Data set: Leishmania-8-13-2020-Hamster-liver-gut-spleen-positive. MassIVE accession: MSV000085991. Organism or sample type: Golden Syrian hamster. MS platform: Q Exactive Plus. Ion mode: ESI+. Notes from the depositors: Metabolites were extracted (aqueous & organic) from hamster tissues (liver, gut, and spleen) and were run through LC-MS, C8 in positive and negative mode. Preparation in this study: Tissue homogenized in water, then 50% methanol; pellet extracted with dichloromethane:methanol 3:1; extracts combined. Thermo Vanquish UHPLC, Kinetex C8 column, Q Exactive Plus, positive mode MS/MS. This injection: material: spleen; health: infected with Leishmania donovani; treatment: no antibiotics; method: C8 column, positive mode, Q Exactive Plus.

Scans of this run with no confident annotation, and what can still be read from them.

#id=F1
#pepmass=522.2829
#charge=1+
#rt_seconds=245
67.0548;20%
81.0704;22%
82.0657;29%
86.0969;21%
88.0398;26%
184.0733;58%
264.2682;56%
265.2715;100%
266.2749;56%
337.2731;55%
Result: Best ion formula, uncertain: C24H45NO9P+. Class: Glycerophospholipids. This scan alone may not settle the call. (p = 0.84).
Assigned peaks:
337.2731 = C21H37O3+
264.2682 = C18H34N+
184.0733 = C5H15NO4P+
88.0398 = C3H6NO2+
86.0969 = C5H12N+
82.0657 = C5H8N+
81.0704 = C6H9+
67.0548 = C5H7+

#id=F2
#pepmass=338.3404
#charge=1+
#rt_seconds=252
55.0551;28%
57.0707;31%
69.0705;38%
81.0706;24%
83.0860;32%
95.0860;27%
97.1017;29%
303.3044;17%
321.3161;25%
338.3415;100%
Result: Likely formula C22H43NO ([M+H]+, ion C22H44NO+). Class: Fatty Acyls. (p = 0.88).
Assigned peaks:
338.3415 = C22H44NO+ precursor
321.3161 = C22H41O+ (NH3 lost)
303.3044 = C22H39+ (H2O + NH3 lost)
97.1017 = C7H13+
95.0860 = C7H11+
83.0860 = C6H11+
81.0706 = C6H9+
69.0705 = C5H9+
57.0707 = C4H9+
55.0551 = C4H7+

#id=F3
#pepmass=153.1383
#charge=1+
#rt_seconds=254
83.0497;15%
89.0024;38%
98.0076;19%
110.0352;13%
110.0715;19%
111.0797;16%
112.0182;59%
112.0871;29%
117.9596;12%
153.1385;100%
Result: Composition C9H17N2+; not identified further. Another ion of the same compound would help confirm this. Some main peaks are unassigned, so the spectrum may be mixed.
